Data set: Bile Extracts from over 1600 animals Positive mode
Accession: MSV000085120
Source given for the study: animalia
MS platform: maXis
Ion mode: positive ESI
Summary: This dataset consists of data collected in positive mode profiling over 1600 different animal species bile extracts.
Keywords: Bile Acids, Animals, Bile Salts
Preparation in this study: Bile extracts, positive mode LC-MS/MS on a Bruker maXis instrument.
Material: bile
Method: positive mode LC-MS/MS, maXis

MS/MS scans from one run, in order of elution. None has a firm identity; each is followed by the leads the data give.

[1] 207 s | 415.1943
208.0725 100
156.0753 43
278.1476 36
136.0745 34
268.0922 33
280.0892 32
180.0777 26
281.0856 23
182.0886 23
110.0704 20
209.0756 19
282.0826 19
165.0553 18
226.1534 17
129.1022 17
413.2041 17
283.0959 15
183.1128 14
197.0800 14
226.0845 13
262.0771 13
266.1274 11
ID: Low-mass fragments fit 156.0753 C6H10N3O2+, 129.1022 C6H13N2O+, 110.0704 C5H8N3+. Commonly read as 110.0704 (histidine immonium), though other structures fit.

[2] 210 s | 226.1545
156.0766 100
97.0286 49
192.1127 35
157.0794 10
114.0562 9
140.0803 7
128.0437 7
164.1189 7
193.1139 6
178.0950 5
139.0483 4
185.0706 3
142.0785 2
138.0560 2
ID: Low-mass fragments fit 140.0803 C6H10N3O+, 97.0286 C5H5O2+. Tentative formulas, best first: C11H20N3O2+ (score 0.23, explains 50%).

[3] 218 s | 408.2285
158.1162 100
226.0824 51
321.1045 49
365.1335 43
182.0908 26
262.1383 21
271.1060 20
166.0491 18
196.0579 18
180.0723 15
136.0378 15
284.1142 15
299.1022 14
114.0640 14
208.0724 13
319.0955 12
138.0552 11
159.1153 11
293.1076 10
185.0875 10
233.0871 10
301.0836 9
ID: Low-mass fragments fit 159.1153 C12H15+, 138.0552 C7H8NO2+.
